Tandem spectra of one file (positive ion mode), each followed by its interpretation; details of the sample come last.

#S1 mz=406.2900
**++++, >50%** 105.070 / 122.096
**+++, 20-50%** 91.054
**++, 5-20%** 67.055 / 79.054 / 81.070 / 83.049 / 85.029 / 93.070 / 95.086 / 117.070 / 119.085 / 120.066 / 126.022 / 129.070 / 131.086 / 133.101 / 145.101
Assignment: Fragments with one fitting formula: 145.101 C11H13+, 133.101 C10H13+, 131.086 C10H11+, 129.070 C10H9+, 122.096 C8H12N+, 120.066 C4H10NO3+, 119.085 C9H11+, 117.070 C9H9+, 105.070 C8H9+, 95.086 C7H11+, 93.070 C7H9+, 91.054 C7H7+, 85.029 C4H5O2+, 83.049 C5H7O+, 81.070 C6H9+, 79.054 C6H7+, 67.055 C5H7+. Formula candidates: C19H40N3O6+, score 0.24. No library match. Elutes at 299 s.

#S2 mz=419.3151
**++++, >50%** 81.070 [C6H9+] / 95.086 [C7H11+] / 131.086 [C10H11+] / 136.076 / 165.055 [C9H9O3+] / 182.081
**+++, 20-50%** 67.055 [C5H7+] / 69.070 [C5H9+] / 79.054 [C6H7+] / 91.054 [C7H7+] / 93.070 [C7H9+] / 105.070 [C8H9+] / 117.070 [C9H9+] / 119.085 [C9H11+] / 121.101 [C9H13+] / 133.101 [C10H13+] / 145.101 [C11H13+] / 295.241
Assignment: Tentative composition C26H43O4+. Estimated probability 0.84. Elutes at 301 s.
Possible structures for C26H42O4 [M+H]+ (probability): Maxacalcitol, C=C1C(=CC=C2CCCC3(C)C2CCC3C(C)OCCC(C)(C)O)CC(O)CC1O: 23%; something else: 77%

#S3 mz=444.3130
**++++, >50%** 88.039 [C3H6NO2+] / 180.069 [C6H14NO3S+] / 380.316 [C23H42NO3+ loss of CH4OS]
**++, 5-20%** 56.050 [C3H6N+] / 73.029 [C3H5O2+] / 89.060 / 116.071 [C5H10NO2+] / 163.042 [C6H11O3S+] / 320.294 [C21H38NO+] / 381.320
**+, <5%** 59.061 / 81.070 [C6H9+] / 95.086 [C7H11+] / 105.070 [C8H9+] / 133.086
Assignment: Tentative composition C24H46NO4S+. Estimated probability 0.56. Elutes at 306 s.

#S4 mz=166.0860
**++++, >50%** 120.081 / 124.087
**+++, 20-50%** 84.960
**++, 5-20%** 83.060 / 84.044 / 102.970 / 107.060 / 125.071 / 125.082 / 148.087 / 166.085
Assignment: Composition C9H12NO2+; not identified further. Elutes at 307 s.

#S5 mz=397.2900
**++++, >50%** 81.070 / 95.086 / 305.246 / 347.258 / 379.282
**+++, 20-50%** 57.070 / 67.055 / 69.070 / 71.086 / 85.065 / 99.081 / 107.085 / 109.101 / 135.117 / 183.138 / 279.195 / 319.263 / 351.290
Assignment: Fragments with one fitting formula: 135.117 C10H15+, 109.101 C8H13+, 107.085 C8H11+, 99.081 C6H11O+, 95.086 C7H11+, 85.065 C5H9O+, 81.070 C6H9+, 71.086 C5H11+, 69.070 C5H9+, 67.055 C5H7+, 57.070 C4H9+. No formula scored well. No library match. Elutes at 310 s.

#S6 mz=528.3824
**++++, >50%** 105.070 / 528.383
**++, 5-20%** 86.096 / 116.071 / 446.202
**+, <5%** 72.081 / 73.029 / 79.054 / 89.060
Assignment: Fragments with one fitting formula: 116.071 C5H10NO2+, 105.070 C8H9+, 89.060 C4H9O2+, 86.096 C5H12N+, 73.029 C3H5O2+. No formula scored well. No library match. Elutes at 314 s.

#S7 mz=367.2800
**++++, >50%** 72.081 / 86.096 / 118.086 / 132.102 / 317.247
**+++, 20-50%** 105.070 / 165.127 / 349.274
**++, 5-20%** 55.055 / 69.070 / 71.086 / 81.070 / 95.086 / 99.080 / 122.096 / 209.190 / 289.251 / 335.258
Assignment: Fragments with one fitting formula: 165.127 C11H17O+, 132.102 C6H14NO2+, 122.096 C8H12N+, 118.086 C5H12NO2+, 105.070 C8H9+, 99.080 C6H11O+, 95.086 C7H11+, 86.096 C5H12N+, 81.070 C6H9+, 72.081 C4H10N+, 71.086 C5H11+, 69.070 C5H9+, 55.055 C4H7+. No formula scored well. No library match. Elutes at 318 s.

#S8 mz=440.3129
**++++, >50%** 440.313 [C21H47NO6P+ precursor]
**+++, 20-50%** 86.096
**++, 5-20%** 138.091
**+, <5%** 62.060 / 87.100 / 94.065 / 105.070 [C8H9+] / 126.092 / 148.004 / 154.084 / 156.102 [C8H14NO2+] / 327.229 [C15H36O5P+] / 350.342
Assignment: Tentative composition C21H47NO6P+. Another ion of the same compound would help confirm this. Estimated probability 0.63. Elutes at 321 s.

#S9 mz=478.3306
**++++, >50%** 120.081 [C8H10N+] / 166.086 [C9H12NO2+]
**+++, 20-50%** 116.071 [C5H10NO2+]
**++, 5-20%** 67.055 [C5H7+] / 69.070 [C5H9+] / 80.948 / 81.070 [C6H9+] / 86.097 [C5H12N+] / 91.055 [C7H7+] / 93.070 [C7H9+] / 95.086 [C7H11+] / 105.070 [C8H9+] / 131.086 [C10H11+] / 280.228 / 376.286 / 394.297 / 437.302 / 478.337 [C31H44NO3+ precursor]
Assignment: A weak lead: FA 22:5 amide of phenylalanine, C31H43NO3, [M+H]+. Estimated probability 0.52. Elutes at 324 s.

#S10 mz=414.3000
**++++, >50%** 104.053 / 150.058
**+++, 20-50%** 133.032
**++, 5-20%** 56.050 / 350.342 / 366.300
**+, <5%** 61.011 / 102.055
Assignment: Tentative composition C26H40NO3+. A better scan would help confirm this. Much of the strong signal is not assigned to this ion. Elutes at 328 s.

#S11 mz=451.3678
**++++, >50%** 105.070 [C8H9+] / 122.096 [C8H12N+]
**++, 5-20%** 67.055 [C5H7+] / 79.054 [C6H7+] / 81.070 [C6H9+] / 91.054 [C7H7+] / 93.070 [C7H9+] / 95.085 [C7H11+] / 107.085 [C8H11+] / 119.086 [C9H11+] / 120.081 [C8H10N+] / 121.101 [C9H13+] / 131.085 [C10H11+] / 133.101 [C10H13+] / 135.117 [C10H15+] / 145.101 [C11H13+] / 147.117 [C11H15+] / 406.310 [C28H40NO+ loss of C2H7N]
Assignment: Tentative composition C30H47N2O+. Estimated probability 0.78. Elutes at 328 s.

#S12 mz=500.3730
**++++, >50%** 105.070 [C8H9+] / 436.321 [C29H42NO2+ loss of C2H8O2] / 468.346 [C30H46NO3+ loss of CH4O]
**+++, 20-50%** 450.337 [C30H44NO2+ loss of CH6O2]
**++, 5-20%** 442.271 / 469.349
**+, <5%** 81.070 [C6H9+] / 101.071 / 437.327 / 468.007
Assignment: Tentative composition C31H50NO4+. Estimated probability 0.82. Elutes at 331 s.

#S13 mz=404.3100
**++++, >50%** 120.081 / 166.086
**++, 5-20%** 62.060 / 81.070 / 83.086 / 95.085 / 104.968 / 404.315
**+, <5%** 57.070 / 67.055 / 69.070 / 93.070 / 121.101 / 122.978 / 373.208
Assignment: Fragments with one fitting formula: 120.081 C8H10N+, 95.085 C7H11+, 83.086 C6H11+, 81.070 C6H9+, 62.060 C2H8NO+. No formula scored well. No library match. Elutes at 331 s.

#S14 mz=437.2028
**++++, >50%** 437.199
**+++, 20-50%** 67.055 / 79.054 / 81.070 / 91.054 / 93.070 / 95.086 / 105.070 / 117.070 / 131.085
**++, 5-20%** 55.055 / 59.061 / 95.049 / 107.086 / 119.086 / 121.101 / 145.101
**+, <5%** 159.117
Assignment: Fragments with one fitting formula: 159.117 C12H15+, 145.101 C11H13+, 131.085 C10H11+, 121.101 C9H13+, 119.086 C9H11+, 117.070 C9H9+, 107.086 C8H11+, 105.070 C8H9+, 95.086 C7H11+, 95.049 C6H7O+, 93.070 C7H9+, 91.054 C7H7+, 81.070 C6H9+, 79.054 C6H7+, 67.055 C5H7+, 59.061 C2H7N2+, 55.055 C4H7+. Formula candidates: C20H29N4O7+, score 0.33; C19H33O11+, score 0.15. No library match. Elutes at 333 s.

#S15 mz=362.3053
**++++, >50%** 90.977 / 362.305 [C23H40NO2+ precursor]
**+++, 20-50%** 57.034 [C3H5O+] / 57.070 [C4H9+] / 69.070 [C5H9+] / 71.086 [C5H11+] / 75.044 [C3H7O2+] / 80.948 / 81.070 [C6H9+] / 83.086 [C6H11+] / 95.086 [C7H11+] / 97.101 [C7H13+] / 138.055 [C7H8NO2+] / 158.964 / 166.086 [C9H12NO2+] / 184.889 / 344.295 [C23H38NO+ loss of H2O] / 345.177
Assignment: Tentative composition C23H40NO2+. Estimated probability 0.79. Elutes at 335 s.

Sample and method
Source given for the study: environmental samples
Acquired on: Q Exactive
Preparation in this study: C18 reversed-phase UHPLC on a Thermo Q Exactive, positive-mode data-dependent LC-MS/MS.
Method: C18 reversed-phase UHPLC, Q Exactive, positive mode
Project: EMP 500 Metabolomics
Accession: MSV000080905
